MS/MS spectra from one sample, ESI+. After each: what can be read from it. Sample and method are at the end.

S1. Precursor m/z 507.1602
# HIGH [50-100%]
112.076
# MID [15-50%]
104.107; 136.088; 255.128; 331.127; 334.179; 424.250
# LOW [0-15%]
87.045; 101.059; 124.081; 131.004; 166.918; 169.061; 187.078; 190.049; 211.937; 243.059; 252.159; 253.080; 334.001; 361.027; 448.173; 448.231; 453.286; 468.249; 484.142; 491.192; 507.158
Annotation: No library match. No confident formula. Precursor loses C6H8O6 to 331.127. By mass alone: 112.076 C6H10NO+, 104.107 C5H14NO+. Retention 287 s.

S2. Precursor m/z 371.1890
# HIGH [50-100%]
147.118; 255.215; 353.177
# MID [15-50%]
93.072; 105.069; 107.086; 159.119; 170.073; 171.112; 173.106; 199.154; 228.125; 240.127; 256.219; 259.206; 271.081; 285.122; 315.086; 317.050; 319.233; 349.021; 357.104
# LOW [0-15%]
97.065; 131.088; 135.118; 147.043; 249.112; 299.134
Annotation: Ion formula probably C19H31O5S+. Retention 318 s.

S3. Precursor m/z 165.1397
# HIGH [50-100%]
111.116 [C8H15+ loss of C2H2N2]; 138.128 [C9H16N+ loss of HCN]
# MID [15-50%]
82.066 [C5H8N+ loss of C5H9N]; 84.959; 96.079; 165.137
# LOW [0-15%]
82.048; 83.086 [C6H11+ loss of C4H6N2]; 87.040; 95.086 [C7H11+ loss of C3H6N2]; 96.004; 97.099; 121.096; 122.022; 124.090; 125.988; 126.047; 128.991; 138.018; 138.070; 141.074; 146.016; 149.990; 150.080; 156.032; 157.042; 162.010; 162.025
Annotation: Likely formula C10H16N2 ([M+H]+, ion C10H17N2+). This scan alone may not settle the call. (p = 0.71). Retention 320 s.

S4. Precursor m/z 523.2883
# HIGH [50-100%]
347.257 [C20H36NaO3+ loss of C6H8O6]; 523.289 [precursor]
# MID [15-50%]
345.244 [C22H33O3+ loss of C4H11NaO6]; 348.259; 521.271
# LOW [0-15%]
105.073; 119.084; 127.040 [C6H7O3+]; 135.121; 155.085; 199.021; 207.106; 217.094; 221.100; 229.947; 236.961; 239.149; 263.109; 271.097; 299.152 [C15H23O6+]; 349.269; 373.225; 390.259; 405.705; 465.264; 498.499; 521.103; 521.646
Annotation: Ion formula probably C26H44NaO9+. (p = 0.79). Retention 320 s.

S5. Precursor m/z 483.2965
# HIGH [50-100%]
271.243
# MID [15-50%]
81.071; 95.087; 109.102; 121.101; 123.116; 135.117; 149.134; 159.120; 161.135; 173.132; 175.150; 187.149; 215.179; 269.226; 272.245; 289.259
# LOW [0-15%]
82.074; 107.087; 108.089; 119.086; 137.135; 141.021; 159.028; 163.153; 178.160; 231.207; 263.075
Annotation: Ion formula probably C26H43O8+. This ion alone may not settle the call. Retention 321 s.

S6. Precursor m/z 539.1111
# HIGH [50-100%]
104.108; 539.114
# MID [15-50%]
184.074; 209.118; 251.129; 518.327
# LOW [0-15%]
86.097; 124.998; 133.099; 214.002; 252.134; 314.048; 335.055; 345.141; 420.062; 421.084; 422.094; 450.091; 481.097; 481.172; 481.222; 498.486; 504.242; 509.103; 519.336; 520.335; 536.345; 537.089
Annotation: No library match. No confident formula. Precursor loses CH2O to 509.103. By mass alone: 104.108 C5H14NO+, 86.097 C5H12N+. Retention 382 s.

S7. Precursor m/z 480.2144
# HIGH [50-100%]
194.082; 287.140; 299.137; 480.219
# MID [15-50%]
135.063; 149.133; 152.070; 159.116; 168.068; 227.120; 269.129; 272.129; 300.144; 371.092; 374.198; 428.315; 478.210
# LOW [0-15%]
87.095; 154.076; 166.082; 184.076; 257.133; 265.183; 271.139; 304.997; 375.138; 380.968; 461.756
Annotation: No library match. No confident formula. By mass alone: 149.133 C11H17+. Retention 407 s.

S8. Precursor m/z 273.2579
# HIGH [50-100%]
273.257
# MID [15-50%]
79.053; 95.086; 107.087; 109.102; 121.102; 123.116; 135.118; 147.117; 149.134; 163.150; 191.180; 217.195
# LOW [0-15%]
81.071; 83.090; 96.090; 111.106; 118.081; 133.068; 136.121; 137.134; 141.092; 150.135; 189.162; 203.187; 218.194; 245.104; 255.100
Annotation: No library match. No confident formula. Precursor loses C4H8 to 217.195. By mass alone: 163.150 C12H19+, 149.134 C11H17+, 135.118 C10H15+, 121.102 C9H13+, 109.102 C8H13+, 95.086 C7H11+. Retention 414 s.

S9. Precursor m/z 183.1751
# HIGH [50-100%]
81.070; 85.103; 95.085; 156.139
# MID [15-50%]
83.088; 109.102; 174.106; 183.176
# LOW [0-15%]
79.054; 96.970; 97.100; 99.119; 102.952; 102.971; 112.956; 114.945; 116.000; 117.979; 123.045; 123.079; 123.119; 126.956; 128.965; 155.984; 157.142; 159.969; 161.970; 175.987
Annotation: Likely formula C12H22O ([M+H]+, ion C12H23O+). Retention 507 s.

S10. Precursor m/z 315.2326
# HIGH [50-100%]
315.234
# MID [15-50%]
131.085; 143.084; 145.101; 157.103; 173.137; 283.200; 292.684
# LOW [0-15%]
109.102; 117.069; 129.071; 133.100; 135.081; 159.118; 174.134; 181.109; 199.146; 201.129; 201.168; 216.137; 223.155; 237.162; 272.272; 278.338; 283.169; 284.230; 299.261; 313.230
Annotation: Ion formula probably C21H31O2+. Retention 540 s.

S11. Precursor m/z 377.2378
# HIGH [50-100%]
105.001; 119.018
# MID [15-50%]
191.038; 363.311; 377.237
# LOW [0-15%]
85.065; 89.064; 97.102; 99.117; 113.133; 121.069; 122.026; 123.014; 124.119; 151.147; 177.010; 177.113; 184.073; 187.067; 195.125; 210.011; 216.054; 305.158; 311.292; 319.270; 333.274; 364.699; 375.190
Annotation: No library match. No confident formula. By mass alone: 113.133 C8H17+, 99.117 C7H15+, 97.102 C7H13+, 85.065 C5H9O+. Retention 543 s.

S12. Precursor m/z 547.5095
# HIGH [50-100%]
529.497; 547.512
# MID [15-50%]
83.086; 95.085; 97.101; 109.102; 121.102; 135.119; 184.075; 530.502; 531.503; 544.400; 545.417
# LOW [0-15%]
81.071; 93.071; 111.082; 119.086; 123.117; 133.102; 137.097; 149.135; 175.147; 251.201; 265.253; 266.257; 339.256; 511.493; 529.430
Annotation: Ion formula probably C36H67O3+. Retention 646 s.

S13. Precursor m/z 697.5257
# HIGH [50-100%]
514.458; 697.531 [precursor]
# MID [15-50%]
146.983 [C2H5NaO4P+]; 184.074; 515.461; 638.456 [C34H66NNaO6P+ loss of C3H9N]
# LOW [0-15%]
86.098; 104.108 [C5H14NO+]; 125.001; 157.104; 185.079; 205.005; 236.236; 252.236; 297.249; 337.274; 381.183; 474.466 [C30H61NNaO+]; 475.469; 478.328 [C22H50NNaO6P+]; 492.475; 493.502 [C33H65O2+]; 508.282; 516.464; 546.262; 628.158; 639.452 [C33H65N2NaO6P+ loss of C4H10]; 695.352
Annotation: Probably SM 32:1;O2, C37H75N2O6P, as [M+Na]+. (p = 0.87). Retention 690 s.

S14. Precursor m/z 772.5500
# HIGH [50-100%]
184.074 [C5H15NO4P+]
# MID [15-50%]
772.550 [precursor]
# LOW [0-15%]
86.097; 125.000; 185.077; 770.602
Annotation: Probably PC 34:3;O, C42H78NO9P, as [M+H]+. (p = 0.85). Retention 775 s.

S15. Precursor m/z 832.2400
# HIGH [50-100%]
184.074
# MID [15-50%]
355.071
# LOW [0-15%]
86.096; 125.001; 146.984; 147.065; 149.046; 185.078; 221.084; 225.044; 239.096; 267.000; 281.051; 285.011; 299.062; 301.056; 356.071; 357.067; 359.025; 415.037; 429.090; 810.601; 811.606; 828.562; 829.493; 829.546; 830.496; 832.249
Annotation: Reads as siloxane background ion. (p = 0.95). Retention 837 s.

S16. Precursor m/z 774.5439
# HIGH [50-100%]
184.074 [C5H15NO4P+]
# LOW [0-15%]
125.000 [C2H6O4P+]; 146.982; 185.076; 595.462; 635.539; 772.527; 772.579; 774.551 [precursor]
Annotation: Ion formula probably C45H77NO7P+. Retention 871 s.

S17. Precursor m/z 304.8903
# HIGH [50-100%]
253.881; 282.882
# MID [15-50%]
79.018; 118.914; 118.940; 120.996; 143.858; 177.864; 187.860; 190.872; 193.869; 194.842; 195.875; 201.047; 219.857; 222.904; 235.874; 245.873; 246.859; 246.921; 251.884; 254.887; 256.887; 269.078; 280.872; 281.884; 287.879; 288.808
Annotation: Reads as inorganic or metal-containing ion. (p = 0.65). Retention 899 s.

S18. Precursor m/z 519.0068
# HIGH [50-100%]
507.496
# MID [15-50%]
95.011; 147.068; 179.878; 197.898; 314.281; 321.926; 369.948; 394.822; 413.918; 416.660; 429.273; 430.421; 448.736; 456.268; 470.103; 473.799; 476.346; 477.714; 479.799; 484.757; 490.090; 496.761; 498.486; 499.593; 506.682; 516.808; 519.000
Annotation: Reads as inorganic or metal-containing ion. (p = 0.65). Retention 900 s.

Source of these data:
Organism or sample type: Homo sapiens
MS platform: maXis 4G
Preparation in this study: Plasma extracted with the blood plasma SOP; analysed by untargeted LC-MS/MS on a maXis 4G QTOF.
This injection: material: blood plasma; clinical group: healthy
Project: Nobel twin study blood plasma
